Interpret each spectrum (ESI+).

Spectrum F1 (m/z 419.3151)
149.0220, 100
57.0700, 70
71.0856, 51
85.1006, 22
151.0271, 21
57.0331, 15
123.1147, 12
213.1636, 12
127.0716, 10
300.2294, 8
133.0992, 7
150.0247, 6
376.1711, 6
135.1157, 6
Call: Small ions: 85.1006 C6H13+, 71.0856 C5H11+, 57.0700 C4H9+, 57.0331 C3H5O+. No confident formula. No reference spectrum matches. RT 23.0 min.

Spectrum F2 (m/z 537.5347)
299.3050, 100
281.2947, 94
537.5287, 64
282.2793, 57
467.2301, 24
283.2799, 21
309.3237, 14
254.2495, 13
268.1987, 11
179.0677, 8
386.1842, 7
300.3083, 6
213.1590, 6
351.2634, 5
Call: Tentative formulas, best first: C34H69N2O2+ (43% of fragment height). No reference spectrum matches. RT 23.0 min.

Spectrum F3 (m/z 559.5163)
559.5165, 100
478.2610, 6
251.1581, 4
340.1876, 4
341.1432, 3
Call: The ion is C34H68N2NaO2+. Another ion of the same compound would help confirm this. RT 23.0 min.

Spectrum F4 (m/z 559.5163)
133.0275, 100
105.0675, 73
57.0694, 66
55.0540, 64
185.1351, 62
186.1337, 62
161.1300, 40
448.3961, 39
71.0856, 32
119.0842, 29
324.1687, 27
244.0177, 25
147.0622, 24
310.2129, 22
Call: Ion formula probably C34H68N2NaO2+. Another ion of the same compound would help confirm this. RT 23.0 min.

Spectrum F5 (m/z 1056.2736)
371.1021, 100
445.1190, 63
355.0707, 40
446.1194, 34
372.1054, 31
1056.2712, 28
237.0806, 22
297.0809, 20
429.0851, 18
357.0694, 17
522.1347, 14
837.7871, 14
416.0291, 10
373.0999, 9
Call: Likely siloxane background ion. This scan alone may not settle the call. RT 23.0 min.

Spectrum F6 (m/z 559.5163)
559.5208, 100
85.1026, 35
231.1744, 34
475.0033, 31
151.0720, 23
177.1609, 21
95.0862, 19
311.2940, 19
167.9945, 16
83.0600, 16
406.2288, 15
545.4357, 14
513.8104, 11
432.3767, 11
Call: Small ions: 95.0862 C7H11+, 83.0600 C4H7N2+. No confident formula. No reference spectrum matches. RT 23.0 min.

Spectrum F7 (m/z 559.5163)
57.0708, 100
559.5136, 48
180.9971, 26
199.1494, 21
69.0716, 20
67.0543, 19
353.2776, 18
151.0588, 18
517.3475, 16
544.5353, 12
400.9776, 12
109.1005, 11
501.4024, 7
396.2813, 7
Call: The ion is C34H68N2NaO2+. Another ion of the same compound would help confirm this. RT 23.0 min.

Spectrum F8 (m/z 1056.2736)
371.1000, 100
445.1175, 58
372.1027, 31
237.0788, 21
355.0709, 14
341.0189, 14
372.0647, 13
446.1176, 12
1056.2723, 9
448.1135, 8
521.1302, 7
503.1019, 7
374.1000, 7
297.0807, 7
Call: Likely siloxane background ion. This scan alone may not settle the call. RT 23.0 min.

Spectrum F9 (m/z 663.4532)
663.4504, 100 <precursor>
151.0757, 30
607.3864, 30 <C38H56O4P+ (loss of C4H8)>
551.3300, 24 <C34H48O4P+ (loss of C8H16)>
251.1989, 23
609.3997, 17
383.1385, 17 <C22H24O4P+>
608.3965, 13 <C38H57O4P+•>
495.2635, 9 <C30H40O4P+ (loss of C12H24)>
631.4974, 5
608.6964, 4
Call: The ion is C42H64O4P+. RT 23.0 min.

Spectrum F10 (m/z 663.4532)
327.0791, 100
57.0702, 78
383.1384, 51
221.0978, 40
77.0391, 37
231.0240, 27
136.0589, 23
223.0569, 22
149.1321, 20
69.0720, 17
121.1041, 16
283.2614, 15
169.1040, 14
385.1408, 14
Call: Ion formula probably C42H64O4P+. RT 23.0 min.

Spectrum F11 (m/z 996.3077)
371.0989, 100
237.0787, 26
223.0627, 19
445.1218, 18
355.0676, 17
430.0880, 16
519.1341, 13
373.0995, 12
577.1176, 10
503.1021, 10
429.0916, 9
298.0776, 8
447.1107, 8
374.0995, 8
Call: Likely siloxane background ion. This scan alone may not settle the call. RT 23.0 min.

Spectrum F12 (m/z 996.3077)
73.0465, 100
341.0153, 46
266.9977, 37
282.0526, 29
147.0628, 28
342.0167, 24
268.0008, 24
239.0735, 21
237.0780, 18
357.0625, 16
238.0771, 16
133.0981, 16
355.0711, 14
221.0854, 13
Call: Likely siloxane background ion. RT 23.0 min.

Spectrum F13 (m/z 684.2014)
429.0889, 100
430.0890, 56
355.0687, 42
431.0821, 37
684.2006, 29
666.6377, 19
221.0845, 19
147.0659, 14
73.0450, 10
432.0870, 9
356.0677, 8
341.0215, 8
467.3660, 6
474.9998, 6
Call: Likely siloxane background ion. This scan alone may not settle the call. RT 23.0 min.

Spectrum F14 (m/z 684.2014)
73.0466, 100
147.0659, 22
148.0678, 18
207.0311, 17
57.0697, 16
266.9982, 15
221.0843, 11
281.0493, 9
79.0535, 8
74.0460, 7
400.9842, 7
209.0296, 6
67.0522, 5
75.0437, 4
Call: Likely siloxane background ion. RT 23.0 min.

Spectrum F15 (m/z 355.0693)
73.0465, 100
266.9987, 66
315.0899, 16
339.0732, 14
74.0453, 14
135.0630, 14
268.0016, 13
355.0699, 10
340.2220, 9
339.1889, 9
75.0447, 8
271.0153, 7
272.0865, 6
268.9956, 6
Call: Likely siloxane background ion. RT 23.0 min.

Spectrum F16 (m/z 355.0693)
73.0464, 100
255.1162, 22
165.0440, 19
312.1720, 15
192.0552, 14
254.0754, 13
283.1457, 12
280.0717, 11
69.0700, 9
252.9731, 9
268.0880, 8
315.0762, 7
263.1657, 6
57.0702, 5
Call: Small ions: 69.0700 C5H9+, 57.0702 C4H9+. No confident formula. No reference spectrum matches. RT 23.0 min.

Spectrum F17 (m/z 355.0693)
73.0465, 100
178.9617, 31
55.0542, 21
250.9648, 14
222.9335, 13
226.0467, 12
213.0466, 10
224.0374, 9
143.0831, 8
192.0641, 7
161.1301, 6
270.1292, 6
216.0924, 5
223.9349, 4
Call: Likely siloxane background ion. RT 23.0 min.

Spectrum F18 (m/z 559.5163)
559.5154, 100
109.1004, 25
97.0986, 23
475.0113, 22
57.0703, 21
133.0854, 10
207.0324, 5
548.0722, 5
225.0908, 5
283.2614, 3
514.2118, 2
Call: The ion is C34H68N2NaO2+. Another ion of the same compound would help confirm this. RT 23.0 min.

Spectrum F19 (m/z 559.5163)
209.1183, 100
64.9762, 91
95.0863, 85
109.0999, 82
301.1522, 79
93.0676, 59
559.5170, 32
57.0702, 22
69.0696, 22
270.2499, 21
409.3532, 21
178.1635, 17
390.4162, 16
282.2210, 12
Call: The ion is C34H68N2NaO2+. Another ion of the same compound would help confirm this. RT 23.0 min.

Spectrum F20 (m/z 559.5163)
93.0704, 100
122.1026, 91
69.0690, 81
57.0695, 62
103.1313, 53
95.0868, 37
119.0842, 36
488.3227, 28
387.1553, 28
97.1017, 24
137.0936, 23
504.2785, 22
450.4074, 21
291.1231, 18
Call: The ion is C34H68N2NaO2+. Another ion of the same compound would help confirm this. RT 23.0 min.

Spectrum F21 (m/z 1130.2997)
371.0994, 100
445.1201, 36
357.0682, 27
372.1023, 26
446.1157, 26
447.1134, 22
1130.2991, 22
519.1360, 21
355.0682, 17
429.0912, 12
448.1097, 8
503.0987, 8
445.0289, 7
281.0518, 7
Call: Likely siloxane background ion. This scan alone may not settle the call. RT 23.0 min.

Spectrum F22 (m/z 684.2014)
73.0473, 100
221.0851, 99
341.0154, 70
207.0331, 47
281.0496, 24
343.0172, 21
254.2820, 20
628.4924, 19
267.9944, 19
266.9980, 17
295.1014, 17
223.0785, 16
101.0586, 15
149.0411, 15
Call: Likely siloxane background ion. RT 23.0 min.

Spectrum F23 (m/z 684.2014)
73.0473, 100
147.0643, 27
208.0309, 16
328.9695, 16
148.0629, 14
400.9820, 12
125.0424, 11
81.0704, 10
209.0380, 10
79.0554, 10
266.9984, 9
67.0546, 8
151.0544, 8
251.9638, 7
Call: Likely siloxane background ion. This scan alone may not settle the call. RT 23.0 min.

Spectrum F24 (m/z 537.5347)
282.2790, 100 <C18H36NO+>
281.2948, 16 <C18H37N2+>
283.2849, 16
71.0844, 15
254.2542, 11
189.0706, 10
95.0859, 10 <C7H11+>
61.0771, 8
332.2371, 8
97.0993, 8
129.0691, 7 <C10H9+>
111.1170, 5 <C8H15+>
520.3212, 5
77.0084, 4
Call: C34H69N2O2+; most likely C34H68N2O2 as [M+H]+. No structure assigned. Likely class: Fatty Acyls. This scan alone may not settle the call. RT 23.0 min.
Chance of each structure for C34H68N2O2 [M+H]+: N-[2-(hexadecanoylamino)ethyl]hexadecanamide, CCCCCCCCCCCCCCCC(=O)NCCNC(=O)CCCCCCCCCCCCCCC: 0.42 | 2-hexyl-N-[2-(2-hexyldecanoylamino)ethyl]decanamide, CCCCCCCCC(CCCCCC)C(=O)NCCNC(=O)C(CCCCCC)CCCCCCCC: 0.03 | other: 0.55

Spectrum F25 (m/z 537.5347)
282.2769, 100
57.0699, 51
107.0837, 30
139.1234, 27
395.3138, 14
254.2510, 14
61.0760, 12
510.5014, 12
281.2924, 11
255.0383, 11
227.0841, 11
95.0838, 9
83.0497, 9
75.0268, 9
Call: Ion formula probably C34H69N2O2+. RT 23.0 min.

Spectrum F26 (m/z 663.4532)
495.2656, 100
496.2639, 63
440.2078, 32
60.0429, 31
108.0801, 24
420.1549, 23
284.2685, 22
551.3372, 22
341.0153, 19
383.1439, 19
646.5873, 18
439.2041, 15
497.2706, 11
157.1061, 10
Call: C42H64O4P+; most likely C42H63O4P as [M+H]+. No structure assigned. RT 23.1 min.

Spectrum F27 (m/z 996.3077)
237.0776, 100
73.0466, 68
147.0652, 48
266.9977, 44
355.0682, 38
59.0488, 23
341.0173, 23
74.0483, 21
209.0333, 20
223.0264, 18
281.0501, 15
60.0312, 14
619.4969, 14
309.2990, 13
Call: Small ions: 59.0488 C3H7O+. No confident formula. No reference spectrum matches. RT 23.1 min.

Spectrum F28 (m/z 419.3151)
149.0221, 100 <C8H5O3+>
71.0852, 38 <C5H11+>
85.1007, 21 <C6H13+>
147.0840, 18
205.0875, 18
163.0589, 11
57.0687, 10
377.0564, 10
189.0742, 10
196.1256, 9
89.0585, 9
93.0336, 9 <C6H5O+>
150.0231, 9
308.1442, 7
Call: C26H43O4+; most likely C26H42O4 as [M+H]+. No structure assigned. Likely class: Benzene and substituted derivatives. This scan alone may not settle the call. RT 23.1 min.

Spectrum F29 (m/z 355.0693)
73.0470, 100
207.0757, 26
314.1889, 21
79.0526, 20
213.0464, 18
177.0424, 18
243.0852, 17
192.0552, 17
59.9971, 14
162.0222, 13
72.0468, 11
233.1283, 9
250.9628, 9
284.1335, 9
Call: Likely siloxane background ion. This scan alone may not settle the call. RT 23.1 min.

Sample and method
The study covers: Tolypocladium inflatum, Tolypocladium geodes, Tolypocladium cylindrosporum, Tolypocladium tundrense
MS platform: 6545 Q-TOF LC/MS
Preparation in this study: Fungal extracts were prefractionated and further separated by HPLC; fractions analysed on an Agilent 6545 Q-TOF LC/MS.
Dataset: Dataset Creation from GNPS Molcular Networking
Tags: fungi, peptaibols, peptaibiotics, tolypocladamide
MassIVE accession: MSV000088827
